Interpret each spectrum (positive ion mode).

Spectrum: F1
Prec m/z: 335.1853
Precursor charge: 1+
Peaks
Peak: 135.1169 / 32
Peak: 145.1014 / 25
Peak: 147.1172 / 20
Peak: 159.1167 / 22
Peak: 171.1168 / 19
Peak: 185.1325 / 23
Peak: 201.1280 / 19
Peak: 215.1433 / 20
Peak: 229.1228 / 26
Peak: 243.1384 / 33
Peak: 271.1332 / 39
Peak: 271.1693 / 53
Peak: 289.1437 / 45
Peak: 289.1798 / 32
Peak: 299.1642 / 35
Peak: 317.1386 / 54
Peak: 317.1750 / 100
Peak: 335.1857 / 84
Small ions: 171.1168 C13H15+, 159.1167 C12H15+, 147.1172 C11H15+, 145.1014 C11H13+, 135.1169 C10H15+. Retention time: 6.5 min.

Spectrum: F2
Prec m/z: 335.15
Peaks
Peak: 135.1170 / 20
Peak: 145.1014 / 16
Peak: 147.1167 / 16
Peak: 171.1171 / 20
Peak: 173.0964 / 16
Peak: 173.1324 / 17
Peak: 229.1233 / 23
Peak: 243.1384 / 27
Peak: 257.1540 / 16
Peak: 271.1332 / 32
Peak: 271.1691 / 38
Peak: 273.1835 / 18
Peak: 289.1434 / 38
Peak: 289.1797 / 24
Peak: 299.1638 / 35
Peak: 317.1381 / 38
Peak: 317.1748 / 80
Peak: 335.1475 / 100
Small ions: 173.1324 C13H17+, 171.1171 C13H15+, 147.1167 C11H15+, 145.1014 C11H13+, 135.1170 C10H15+. Retention time: 6.5 min.

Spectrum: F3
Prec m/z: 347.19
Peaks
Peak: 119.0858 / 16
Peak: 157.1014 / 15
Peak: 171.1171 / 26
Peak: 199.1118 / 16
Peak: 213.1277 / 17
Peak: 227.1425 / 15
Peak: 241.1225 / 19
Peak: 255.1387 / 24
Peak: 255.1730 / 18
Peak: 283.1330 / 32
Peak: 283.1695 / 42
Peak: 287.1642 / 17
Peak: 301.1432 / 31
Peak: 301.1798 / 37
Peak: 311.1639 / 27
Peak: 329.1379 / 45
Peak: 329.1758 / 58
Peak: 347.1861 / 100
Small ions: 171.1171 C13H15+, 157.1014 C12H13+, 119.0858 C9H11+. Retention time: 6.6 min.

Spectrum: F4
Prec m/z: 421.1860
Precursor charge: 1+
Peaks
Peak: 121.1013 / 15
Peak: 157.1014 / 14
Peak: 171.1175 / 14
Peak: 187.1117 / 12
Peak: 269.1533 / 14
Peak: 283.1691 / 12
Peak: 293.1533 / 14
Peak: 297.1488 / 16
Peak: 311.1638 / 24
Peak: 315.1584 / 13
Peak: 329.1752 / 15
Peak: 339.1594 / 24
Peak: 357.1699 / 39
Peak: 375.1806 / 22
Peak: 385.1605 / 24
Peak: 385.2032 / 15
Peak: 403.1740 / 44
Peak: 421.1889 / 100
Small ions: 171.1175 C13H15+, 157.1014 C12H13+, 121.1013 C9H13+. Retention time: 6.4 min.

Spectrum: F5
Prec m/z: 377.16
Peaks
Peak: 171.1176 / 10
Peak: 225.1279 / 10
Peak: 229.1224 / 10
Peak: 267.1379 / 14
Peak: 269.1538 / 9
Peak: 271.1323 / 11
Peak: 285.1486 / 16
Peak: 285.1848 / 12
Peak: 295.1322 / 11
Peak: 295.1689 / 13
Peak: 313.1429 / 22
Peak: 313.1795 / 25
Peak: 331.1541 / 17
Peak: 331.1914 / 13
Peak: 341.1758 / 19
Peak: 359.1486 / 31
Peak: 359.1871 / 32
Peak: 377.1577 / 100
Small ions: 171.1176 C13H15+. Retention time: 6.7 min.

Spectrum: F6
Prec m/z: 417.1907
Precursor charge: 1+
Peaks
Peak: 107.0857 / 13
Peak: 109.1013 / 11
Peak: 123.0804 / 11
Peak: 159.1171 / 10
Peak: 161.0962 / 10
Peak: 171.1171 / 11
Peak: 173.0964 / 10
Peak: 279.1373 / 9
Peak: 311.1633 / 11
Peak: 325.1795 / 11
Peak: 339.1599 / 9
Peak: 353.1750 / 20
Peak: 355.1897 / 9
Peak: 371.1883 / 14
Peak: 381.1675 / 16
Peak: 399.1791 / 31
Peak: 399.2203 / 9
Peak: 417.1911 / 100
Small ions: 171.1171 C13H15+, 159.1171 C12H15+, 123.0804 C8H11O+, 109.1013 C8H13+, 107.0857 C8H11+. Retention time: 6.6 min.

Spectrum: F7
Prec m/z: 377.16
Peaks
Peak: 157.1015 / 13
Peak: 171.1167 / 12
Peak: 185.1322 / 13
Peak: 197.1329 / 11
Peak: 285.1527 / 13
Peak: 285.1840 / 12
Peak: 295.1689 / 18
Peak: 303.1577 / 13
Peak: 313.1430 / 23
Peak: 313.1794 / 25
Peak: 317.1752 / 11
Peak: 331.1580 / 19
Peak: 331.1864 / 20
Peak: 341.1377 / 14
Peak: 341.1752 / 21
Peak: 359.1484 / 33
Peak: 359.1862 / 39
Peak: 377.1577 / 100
Small ions: 171.1167 C13H15+, 157.1015 C12H13+. Retention time: 6.8 min.

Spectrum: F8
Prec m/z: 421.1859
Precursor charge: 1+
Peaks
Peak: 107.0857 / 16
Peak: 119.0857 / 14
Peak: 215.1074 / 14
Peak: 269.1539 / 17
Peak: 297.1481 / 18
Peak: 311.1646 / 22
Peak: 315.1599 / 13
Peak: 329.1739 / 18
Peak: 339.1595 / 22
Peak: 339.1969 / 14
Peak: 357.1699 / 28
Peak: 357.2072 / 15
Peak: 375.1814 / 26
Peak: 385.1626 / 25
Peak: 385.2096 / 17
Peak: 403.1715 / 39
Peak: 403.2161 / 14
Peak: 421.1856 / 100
Small ions: 119.0857 C9H11+, 107.0857 C8H11+. Retention time: 6.7 min.

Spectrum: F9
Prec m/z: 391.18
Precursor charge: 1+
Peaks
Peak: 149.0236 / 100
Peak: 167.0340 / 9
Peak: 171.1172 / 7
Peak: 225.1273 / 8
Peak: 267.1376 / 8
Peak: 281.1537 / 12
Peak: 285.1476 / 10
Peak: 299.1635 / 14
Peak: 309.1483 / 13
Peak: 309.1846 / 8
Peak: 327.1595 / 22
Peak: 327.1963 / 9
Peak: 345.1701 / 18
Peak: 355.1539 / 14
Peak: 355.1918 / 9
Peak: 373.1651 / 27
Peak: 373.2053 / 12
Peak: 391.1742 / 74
Probably not a sample metabolite as such: calcium adduct ion, CaC17H34NO4Cl+. Estimated probability 0.56. Retention time: 6.5 min.

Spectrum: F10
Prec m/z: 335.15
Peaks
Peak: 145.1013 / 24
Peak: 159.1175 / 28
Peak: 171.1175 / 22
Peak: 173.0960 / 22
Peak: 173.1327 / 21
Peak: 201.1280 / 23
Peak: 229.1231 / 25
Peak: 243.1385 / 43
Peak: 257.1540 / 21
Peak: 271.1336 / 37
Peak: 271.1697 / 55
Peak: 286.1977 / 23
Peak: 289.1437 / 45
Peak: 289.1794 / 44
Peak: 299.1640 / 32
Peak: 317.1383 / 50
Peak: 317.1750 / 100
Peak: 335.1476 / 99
Small ions: 173.1327 C13H17+, 171.1175 C13H15+, 159.1175 C12H15+, 145.1013 C11H13+. Retention time: 6.7 min.

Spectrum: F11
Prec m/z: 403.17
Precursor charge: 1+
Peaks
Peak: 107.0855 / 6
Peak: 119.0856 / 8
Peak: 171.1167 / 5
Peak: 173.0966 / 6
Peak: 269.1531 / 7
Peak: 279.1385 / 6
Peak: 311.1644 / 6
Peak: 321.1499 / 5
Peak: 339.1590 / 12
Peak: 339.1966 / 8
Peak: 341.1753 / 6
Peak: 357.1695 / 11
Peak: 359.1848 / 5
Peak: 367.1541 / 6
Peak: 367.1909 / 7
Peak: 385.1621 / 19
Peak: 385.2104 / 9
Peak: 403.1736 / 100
Probably not a sample metabolite as such: calcium adduct ion, CaC17H33NO5S+. Estimated probability 0.62. Retention time: 6.6 min.

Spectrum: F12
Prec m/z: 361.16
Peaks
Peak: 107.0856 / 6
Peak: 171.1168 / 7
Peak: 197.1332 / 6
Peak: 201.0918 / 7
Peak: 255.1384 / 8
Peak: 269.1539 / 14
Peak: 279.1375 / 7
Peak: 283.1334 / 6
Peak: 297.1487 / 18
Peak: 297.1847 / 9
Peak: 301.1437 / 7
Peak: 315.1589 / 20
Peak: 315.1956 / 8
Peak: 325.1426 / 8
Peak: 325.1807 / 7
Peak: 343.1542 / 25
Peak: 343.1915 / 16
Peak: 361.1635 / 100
Small ions: 171.1168 C13H15+, 107.0856 C8H11+. Retention time: 6.8 min.

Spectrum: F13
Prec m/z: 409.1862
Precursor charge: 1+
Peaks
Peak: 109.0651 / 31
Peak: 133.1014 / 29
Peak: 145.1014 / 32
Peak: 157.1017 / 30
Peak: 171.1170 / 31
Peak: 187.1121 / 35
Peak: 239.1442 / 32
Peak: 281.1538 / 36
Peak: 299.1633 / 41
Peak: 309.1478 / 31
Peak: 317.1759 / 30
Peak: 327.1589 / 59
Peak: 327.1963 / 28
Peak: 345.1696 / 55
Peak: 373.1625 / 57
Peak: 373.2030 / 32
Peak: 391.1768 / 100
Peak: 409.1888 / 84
Small ions: 171.1170 C13H15+, 157.1017 C12H13+, 145.1014 C11H13+, 133.1014 C10H13+, 109.0651 C7H9O+. Retention time: 6.7 min.

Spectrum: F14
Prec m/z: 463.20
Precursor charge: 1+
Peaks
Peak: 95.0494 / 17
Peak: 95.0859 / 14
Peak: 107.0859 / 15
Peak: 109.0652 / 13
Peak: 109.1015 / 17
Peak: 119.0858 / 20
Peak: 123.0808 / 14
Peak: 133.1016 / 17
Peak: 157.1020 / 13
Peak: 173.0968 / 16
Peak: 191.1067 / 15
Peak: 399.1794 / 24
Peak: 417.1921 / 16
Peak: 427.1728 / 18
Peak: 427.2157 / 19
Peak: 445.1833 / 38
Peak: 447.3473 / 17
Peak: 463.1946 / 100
Small ions: 157.1020 C12H13+, 133.1016 C10H13+, 123.0808 C8H11O+, 119.0858 C9H11+, 109.1015 C8H13+, 109.0652 C7H9O+, 107.0859 C8H11+, 95.0859 C7H11+, 95.0494 C6H7O+. Retention time: 6.5 min.

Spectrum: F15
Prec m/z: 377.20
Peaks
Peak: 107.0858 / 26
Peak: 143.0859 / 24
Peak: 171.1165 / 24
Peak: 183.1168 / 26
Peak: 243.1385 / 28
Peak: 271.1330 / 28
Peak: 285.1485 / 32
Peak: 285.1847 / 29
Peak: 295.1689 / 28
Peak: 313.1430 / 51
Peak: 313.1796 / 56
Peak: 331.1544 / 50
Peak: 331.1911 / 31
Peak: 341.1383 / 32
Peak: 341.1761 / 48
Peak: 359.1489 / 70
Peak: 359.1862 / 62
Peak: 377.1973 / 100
Probably not a sample metabolite as such: calcium adduct ion, CaC17H36NO3Cl+. Estimated probability 0.52. Retention time: 6.7 min.

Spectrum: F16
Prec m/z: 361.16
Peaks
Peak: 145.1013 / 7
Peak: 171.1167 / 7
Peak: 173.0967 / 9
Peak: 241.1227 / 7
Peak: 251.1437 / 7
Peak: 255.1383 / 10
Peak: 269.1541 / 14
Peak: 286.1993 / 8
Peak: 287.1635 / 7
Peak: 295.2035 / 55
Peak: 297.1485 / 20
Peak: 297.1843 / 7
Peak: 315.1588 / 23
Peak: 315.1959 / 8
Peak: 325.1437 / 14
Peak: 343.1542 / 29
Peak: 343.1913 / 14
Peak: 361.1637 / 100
Small ions: 171.1167 C13H15+, 145.1013 C11H13+. Retention time: 6.6 min.

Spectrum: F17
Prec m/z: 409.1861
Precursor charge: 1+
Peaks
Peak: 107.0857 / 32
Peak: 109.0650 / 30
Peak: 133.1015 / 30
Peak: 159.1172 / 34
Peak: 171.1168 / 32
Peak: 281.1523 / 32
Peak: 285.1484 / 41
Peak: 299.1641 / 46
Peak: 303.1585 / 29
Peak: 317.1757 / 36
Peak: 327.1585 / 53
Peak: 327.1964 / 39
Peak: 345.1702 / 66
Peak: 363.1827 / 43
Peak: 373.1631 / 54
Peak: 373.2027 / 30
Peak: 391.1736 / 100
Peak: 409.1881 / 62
Small ions: 171.1168 C13H15+, 159.1172 C12H15+, 133.1015 C10H13+, 109.0650 C7H9O+, 107.0857 C8H11+. Retention time: 6.8 min.

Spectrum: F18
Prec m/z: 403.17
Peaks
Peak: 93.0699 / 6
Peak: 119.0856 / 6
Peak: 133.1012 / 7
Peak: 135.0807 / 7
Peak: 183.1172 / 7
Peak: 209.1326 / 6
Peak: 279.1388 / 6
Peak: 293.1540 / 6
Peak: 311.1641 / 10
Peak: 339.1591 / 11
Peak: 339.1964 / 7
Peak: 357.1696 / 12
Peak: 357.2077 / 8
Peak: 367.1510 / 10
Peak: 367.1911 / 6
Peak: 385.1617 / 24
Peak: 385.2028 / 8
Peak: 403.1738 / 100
Probably not a sample metabolite as such: calcium adduct ion, CaC17H33NO5S+. Estimated probability 0.52. Retention time: 6.5 min.

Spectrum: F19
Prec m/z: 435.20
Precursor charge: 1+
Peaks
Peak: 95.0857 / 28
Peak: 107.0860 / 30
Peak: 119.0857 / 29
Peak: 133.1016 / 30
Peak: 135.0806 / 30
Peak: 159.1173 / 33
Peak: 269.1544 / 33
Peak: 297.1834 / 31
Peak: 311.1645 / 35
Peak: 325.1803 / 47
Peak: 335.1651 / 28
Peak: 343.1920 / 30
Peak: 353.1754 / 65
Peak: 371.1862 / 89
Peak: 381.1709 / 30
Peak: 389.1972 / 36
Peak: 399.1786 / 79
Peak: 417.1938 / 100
Small ions: 159.1173 C12H15+, 135.0806 C9H11O+, 133.1016 C10H13+, 119.0857 C9H11+, 107.0860 C8H11+, 95.0857 C7H11+. Retention time: 6.6 min.

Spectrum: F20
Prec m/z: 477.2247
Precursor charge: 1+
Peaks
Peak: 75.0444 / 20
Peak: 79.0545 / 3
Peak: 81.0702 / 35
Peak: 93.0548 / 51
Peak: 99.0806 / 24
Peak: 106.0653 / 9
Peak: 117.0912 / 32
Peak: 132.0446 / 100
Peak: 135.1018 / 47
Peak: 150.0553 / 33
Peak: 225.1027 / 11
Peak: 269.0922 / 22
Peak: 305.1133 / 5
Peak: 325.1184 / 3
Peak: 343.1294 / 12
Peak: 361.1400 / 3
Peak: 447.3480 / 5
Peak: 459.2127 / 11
Small ions: 135.1018 C6H15O3+, 117.0912 C6H13O2+, 106.0653 C7H8N+, 99.0806 C6H11O+, 93.0548 C3H9O3+, 81.0702 C6H9+, 75.0444 C3H7O2+. Retention time: 6.6 min.

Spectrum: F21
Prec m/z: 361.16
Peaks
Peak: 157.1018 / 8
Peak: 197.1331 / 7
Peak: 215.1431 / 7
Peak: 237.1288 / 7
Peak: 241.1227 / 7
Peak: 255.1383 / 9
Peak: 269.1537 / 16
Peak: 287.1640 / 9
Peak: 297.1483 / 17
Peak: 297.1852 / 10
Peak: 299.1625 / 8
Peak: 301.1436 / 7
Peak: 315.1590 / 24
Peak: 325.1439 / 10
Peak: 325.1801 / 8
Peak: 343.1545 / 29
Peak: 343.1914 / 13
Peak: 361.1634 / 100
Small ions: 157.1018 C12H13+. Retention time: 6.7 min.

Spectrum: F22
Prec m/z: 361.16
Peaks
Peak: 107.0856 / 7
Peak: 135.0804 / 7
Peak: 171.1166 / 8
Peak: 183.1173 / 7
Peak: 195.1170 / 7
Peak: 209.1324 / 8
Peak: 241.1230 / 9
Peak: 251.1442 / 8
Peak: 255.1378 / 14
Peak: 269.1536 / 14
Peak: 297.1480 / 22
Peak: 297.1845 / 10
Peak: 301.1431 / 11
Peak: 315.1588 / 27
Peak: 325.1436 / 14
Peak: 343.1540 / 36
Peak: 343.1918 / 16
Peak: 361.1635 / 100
Small ions: 171.1166 C13H15+, 135.0804 C9H11O+, 107.0856 C8H11+. Retention time: 6.5 min.

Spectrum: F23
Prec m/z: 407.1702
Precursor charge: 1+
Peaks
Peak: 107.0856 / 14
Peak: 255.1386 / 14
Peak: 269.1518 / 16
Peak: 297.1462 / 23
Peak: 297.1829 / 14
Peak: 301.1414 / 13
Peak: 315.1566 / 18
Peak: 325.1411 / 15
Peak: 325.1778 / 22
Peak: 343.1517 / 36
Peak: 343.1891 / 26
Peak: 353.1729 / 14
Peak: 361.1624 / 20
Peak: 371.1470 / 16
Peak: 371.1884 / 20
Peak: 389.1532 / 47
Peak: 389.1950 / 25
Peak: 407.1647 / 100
Small ions: 107.0856 C8H11+. Retention time: 6.5 min.

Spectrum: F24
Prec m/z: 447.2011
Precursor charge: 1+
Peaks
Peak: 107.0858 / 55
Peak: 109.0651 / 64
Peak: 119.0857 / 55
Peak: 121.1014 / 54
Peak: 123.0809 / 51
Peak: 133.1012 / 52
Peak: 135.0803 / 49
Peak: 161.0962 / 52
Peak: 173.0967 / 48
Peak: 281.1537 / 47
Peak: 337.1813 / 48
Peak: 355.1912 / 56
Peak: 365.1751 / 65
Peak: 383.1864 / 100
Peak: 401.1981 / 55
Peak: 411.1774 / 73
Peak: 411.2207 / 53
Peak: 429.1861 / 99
Small ions: 135.0803 C9H11O+, 133.1012 C10H13+, 123.0809 C8H11O+, 121.1014 C9H13+, 119.0857 C9H11+, 109.0651 C7H9O+, 107.0858 C8H11+. Retention time: 6.7 min.

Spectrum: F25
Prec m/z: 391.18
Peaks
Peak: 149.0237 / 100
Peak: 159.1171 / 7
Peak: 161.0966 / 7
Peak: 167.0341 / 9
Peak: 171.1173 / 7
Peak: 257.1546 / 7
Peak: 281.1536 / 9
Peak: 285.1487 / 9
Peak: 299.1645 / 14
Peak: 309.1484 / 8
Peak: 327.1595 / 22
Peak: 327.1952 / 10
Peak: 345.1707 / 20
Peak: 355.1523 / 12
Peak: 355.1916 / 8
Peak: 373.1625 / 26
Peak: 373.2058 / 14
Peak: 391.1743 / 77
Small ions: 171.1173 C13H15+, 159.1171 C12H15+. Retention time: 6.6 min.

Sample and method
Source given for the study: environmental samples
Acquired on: Q Exactive
Preparation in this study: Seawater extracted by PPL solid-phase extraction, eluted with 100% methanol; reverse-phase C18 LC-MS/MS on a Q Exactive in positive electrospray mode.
Sample metadata: latitude and longitude as deposited: 34.85 N, 121.45 W; method: C18 reverse phase, positive ESI, Q Exactive; material: seawater dissolved organic matter; extract: PPL solid-phase extraction, methanol elution
Study: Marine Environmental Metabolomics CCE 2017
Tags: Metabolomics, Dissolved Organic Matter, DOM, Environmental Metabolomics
